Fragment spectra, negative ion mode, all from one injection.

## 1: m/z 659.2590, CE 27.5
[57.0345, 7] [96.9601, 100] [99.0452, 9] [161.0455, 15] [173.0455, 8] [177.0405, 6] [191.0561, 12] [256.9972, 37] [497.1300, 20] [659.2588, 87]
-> Fragments with one fitting formula: 99.0452 C5H7O2-, 57.0345 C3H5O-.

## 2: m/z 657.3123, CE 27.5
[59.0137, 10][C2H3O2-] [109.0659, 14][C7H9O-] [151.1128, 15][C10H15O-] [169.1234, 62][C10H17O2-] [207.1025, 24][C12H15O3-] [209.1182, 55][C12H17O3-] [211.1339, 47][C12H19O3-] [225.1128, 11][C12H17O4-] [227.1286, 10][C12H19O4-] [657.3122, 100][C32H49O14- precursor]
-> A weak lead: MGDG 23:5;O4, C32H50O14, [M-H]-.

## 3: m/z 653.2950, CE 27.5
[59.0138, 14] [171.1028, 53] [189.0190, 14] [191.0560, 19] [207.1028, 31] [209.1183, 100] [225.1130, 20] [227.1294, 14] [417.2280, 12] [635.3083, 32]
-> Fragments with one fitting formula: 171.1028 C9H15O3-, 59.0138 C2H3O2-.

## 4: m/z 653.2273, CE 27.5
[96.9601, 3] [117.0347, 7][C8H5O-] [119.0503, 5][C8H7O-] [120.9966, 100][C3H5O3S-] [145.0296, 35][C9H5O2-] [163.0401, 9][C9H7O3-] [191.0561, 8][C7H11O6-] [531.2236, 38][C28H35O10-] [532.2268, 5] [653.2315, 3][C31H41O13S- precursor]
-> Best ion formula, uncertain: C31H41O13S-.

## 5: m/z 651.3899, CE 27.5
[117.0347, 22][C8H5O-] [119.0504, 9][C8H7O-] [121.0298, 7][C7H5O2-] [135.0452, 4][C8H7O2-] [145.0296, 57][C9H5O2-] [146.0333, 4] [163.0400, 8][C9H7O3-] [615.2079, 6] [633.3780, 17] [651.3900, 100][C39H55O8- precursor]
-> C39H55O8-; most likely C39H56O8 as [M-H]-. No structure assigned.

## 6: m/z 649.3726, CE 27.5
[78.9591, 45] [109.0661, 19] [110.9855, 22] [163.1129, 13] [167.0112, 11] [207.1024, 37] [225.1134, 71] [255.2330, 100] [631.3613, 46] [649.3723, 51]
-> Fragments with one fitting formula: 163.1129 C11H15O-, 109.0661 C7H9O-.

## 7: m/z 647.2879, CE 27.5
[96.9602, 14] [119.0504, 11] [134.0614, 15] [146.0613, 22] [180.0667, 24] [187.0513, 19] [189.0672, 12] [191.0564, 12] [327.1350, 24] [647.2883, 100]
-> Formula candidates: C38H39N4O6-, score 0.13.

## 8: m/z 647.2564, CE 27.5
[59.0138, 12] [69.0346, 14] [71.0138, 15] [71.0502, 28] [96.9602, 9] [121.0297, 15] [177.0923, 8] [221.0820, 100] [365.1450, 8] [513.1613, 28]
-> Fragments with one fitting formula: 71.0502 C4H7O-, 71.0138 C3H3O2-, 69.0346 C4H5O-, 59.0138 C2H3O2-.

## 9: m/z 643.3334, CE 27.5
[83.0502, 4] [96.9601, 11] [169.1234, 6][C10H17O2-] [197.1182, 100][C11H17O3-] [198.1214, 4] [209.1182, 81][C12H17O3-] [210.1214, 4] [227.1288, 12][C12H19O4-] [253.0926, 10][C9H17O8-] [433.2079, 5][C20H33O10-]
-> C32H51O13-; most likely C32H52O13 as [M-H]-. No structure assigned.

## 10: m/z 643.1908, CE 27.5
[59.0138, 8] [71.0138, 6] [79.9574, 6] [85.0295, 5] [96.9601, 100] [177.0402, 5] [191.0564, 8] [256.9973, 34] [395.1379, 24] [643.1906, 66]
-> Fragments with one fitting formula: 71.0138 C3H3O2-, 59.0138 C2H3O2-.

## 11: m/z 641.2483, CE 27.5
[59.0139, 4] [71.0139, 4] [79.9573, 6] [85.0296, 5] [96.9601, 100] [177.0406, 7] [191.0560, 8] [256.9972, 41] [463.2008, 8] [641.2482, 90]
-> Fragments with one fitting formula: 85.0296 C4H5O2-. Formula candidates: C27H45O15S-, score 0.09.

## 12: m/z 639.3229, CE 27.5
[59.0138, 29][C2H3O2-] [71.0138, 69][C3H3O2-] [101.0244, 10][C4H5O3-] [109.0659, 35][C7H9O-] [163.1129, 19][C11H15O-] [171.1025, 12][C9H15O3-] [207.1024, 100][C12H15O3-] [225.1131, 60][C12H17O4-] [253.0928, 28][C9H17O8-] [461.2026, 25][C21H33O11-]
-> Best ion formula, uncertain: C29H51O15-.

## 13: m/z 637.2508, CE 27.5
[85.0296, 11][C4H5O2-] [93.0347, 9][C6H5O-] [96.9601, 12] [165.0557, 5][C9H9O3-] [191.0562, 100][C7H11O6-] [227.0351, 5][C13H7O4-] [283.1339, 10][C18H19O3-] [353.1393, 6][C21H21O5-] [445.1866, 39][C24H29O8-] [637.2521, 6][C31H41O14- precursor]
-> Best ion formula, uncertain: C31H41O14-.

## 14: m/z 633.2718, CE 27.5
[119.0503, 10][C8H7O-] [134.0612, 10][C8H8NO-] [146.0612, 12][C9H8NO-] [180.0666, 40][C9H10NO3-] [189.0669, 18][C10H9N2O2-] [266.1183, 10][C15H14N4O-•] [327.1349, 26][C18H19N2O4-] [408.2080, 12][C27H26N3O-] [452.1974, 18][C25H28N2O6-•] [633.2717, 100][C37H37N4O6- precursor]
-> Best ion formula, uncertain: C37H37N4O6-.

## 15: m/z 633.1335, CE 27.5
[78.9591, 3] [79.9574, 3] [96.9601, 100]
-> Reads as inorganic or metal-containing ion.

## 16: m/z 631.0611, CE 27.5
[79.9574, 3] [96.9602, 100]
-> Reads as inorganic or metal-containing ion.

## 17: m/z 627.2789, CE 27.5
[78.9590, 42][O3P-] [96.9600, 10] [96.9694, 8][H2O4P-] [152.9958, 47][C3H6O5P-] [191.0562, 7][C7H11O6-] [197.1180, 7][C11H17O3-] [211.1339, 9][C12H19O3-] [241.0119, 15][C6H10O8P-] [311.2232, 16][C18H31O4-] [627.2778, 100][C27H48O14P- precursor]
-> A weak lead: LPI 18:2;O2, C27H49O14P, [M-H]-.

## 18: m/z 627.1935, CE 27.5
[59.0138, 34][C2H3O2-] [91.0190, 26] [109.0296, 33][C6H5O2-] [135.0089, 100] [153.0195, 97][C7H5O4-] [191.0560, 6][C7H11O6-] [243.0662, 9][C14H11O4-] [297.0616, 69][C13H13O8-] [405.1190, 82][C20H21O9-] [406.1223, 6]
-> [M+CH3COO]- of C26H32O14; a weak lead is O=C(OCc1ccccc1)c1c(OC2OC(CO)C(O)C(O)C2O)cccc1OC1OC(CO)C(O)C(O)C1O or something close to it.
Chance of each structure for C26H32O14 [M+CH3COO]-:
O=C(OCc1ccccc1)c1c(OC2OC(CO)C(O)C(O)C2O)cccc1OC1OC(CO)C(O)C(O)C1O 0.38
other 0.62

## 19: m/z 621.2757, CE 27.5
[59.0138, 100][C2H3O2-] [71.0138, 36][C3H3O2-] [89.0245, 43][C3H5O3-] [96.9601, 28] [101.0243, 20][C4H5O3-] [113.0245, 23][C5H5O3-] [119.0351, 15][C4H7O4-] [191.0562, 16][C7H11O6-] [517.2650, 52] [535.2761, 27][C25H43O12-]
-> C28H45O15-; most likely C28H46O15 as [M-H]-. No structure assigned.

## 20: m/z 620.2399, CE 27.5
[119.0502, 22][C8H7O-] [146.0611, 21][C9H8NO-] [162.0559, 18][C9H8NO2-] [180.0666, 51][C9H10NO3-] [189.0669, 40][C10H9N2O2-] [266.1186, 18][C17H16NO2-] [327.1348, 18][C18H19N2O4-] [500.1829, 48][C28H26N3O6-] [602.2283, 17] [620.2397, 100][C36H34N3O7- precursor]
-> Best ion formula, uncertain: C36H34N3O7-.

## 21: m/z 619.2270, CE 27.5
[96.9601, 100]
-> Formula candidates: C28H45O9P2S-, score 0.50. Top candidate: [M-H]- of C28H46O9P2S.

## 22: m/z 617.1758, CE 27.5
[96.9601, 100][HO4S-]
-> Best ion formula, uncertain: C24H41O12S3-.
Chance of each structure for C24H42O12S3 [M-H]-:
CC(CCCOS(=O)(=O)O)C1CCC2C3CCC4CC(OS(=O)(=O)O)C(OS(=O)(=O)O)CC4(C)C3CCC12C 0.43
other 0.57

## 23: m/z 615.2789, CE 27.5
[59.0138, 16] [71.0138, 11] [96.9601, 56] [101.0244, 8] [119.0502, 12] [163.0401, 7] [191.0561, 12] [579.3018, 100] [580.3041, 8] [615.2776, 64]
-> Fragments with one fitting formula: 119.0502 C8H7O-, 101.0244 C4H5O3-, 71.0138 C3H3O2-, 59.0138 C2H3O2-.

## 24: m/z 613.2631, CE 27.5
[78.9590, 51][O3P-] [96.9604, 7] [96.9697, 9][H2O4P-] [152.9958, 100][C3H6O5P-] [195.1395, 7][C12H19O2-] [199.0974, 7][C10H15O4-] [207.1023, 9][C12H15O3-] [295.2279, 23][C18H31O3-] [317.0639, 10] [431.2803, 18]
-> Best ion formula, uncertain: C26H46O14P-.
Chance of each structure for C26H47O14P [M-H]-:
O=C(O)CCCCCCCCC(=O)OCC(O)COC(=O)CCCCCCCCC(=O)OCC(CO)OP(=O)(O)O 0.14
other 0.86

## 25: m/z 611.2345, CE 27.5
[59.0138, 48][C2H3O2-] [71.0137, 26][C3H3O2-] [89.0245, 27][C3H5O3-] [93.0346, 16][C6H5O-] [99.0452, 17][C5H7O2-] [101.0244, 20][C4H5O3-] [161.0455, 28][C6H9O5-] [173.0455, 22][C7H9O5-] [191.0560, 43][C7H11O6-] [399.1445, 100]
-> C29H39O14-; most likely C29H40O14 as [M-H]-. No structure assigned.
Chance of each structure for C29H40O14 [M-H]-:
COc1cc(C(OC)C2COC(c3cc(OC)c(O)c(OC)c3)C2COC2OC(CO)C(O)C(O)C2O)cc(OC)c1O 0.26
other 0.74

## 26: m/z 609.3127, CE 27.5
[71.0138, 18][C3H3O2-] [96.9601, 19] [151.0037, 13] [191.0561, 18][C7H11O6-] [255.0298, 32] [271.0247, 64] [300.0275, 100][C15H8O7-•] [301.0346, 38] [417.2494, 20][C21H37O8-] [549.2916, 29][C26H45O12-]
-> Best ion formula, uncertain: C28H49O14-.

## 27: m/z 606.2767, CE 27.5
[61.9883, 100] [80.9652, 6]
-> Formula candidates: C28H48NO9S2-, score 0.12.

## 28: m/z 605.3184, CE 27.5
[59.0138, 85][C2H3O2-] [71.0139, 27][C3H3O2-] [85.0296, 17][C4H5O2-] [89.0245, 11][C3H5O3-] [101.0245, 16][C4H5O3-] [113.0246, 15][C5H5O3-] [191.0564, 21][C7H11O6-] [243.0663, 17][C14H11O4-] [501.3072, 100][C26H45O9-] [519.3182, 29][C26H47O10-]
-> C29H49O13-; most likely C29H50O13 as [M-H]-. No structure assigned.

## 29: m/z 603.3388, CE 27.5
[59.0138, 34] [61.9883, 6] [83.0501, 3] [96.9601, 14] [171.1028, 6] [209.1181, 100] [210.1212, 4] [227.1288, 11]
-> Fragments with one fitting formula: 171.1028 C9H15O3-, 59.0138 C2H3O2-.

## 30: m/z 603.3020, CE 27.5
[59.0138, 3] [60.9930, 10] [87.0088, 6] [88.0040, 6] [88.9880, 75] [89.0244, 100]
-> Fragments with one fitting formula: 89.0244 C3H5O3-, 87.0088 C3H3O3-. Commonly read as 89.0244 (lactate), though other structures fit.

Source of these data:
Species named by the depositors: Gardenia jasminoides
Acquired on: Q Exactive
Project: Reference metabolome of Gardenia jasminoides, several tissues, redundant spectra removed
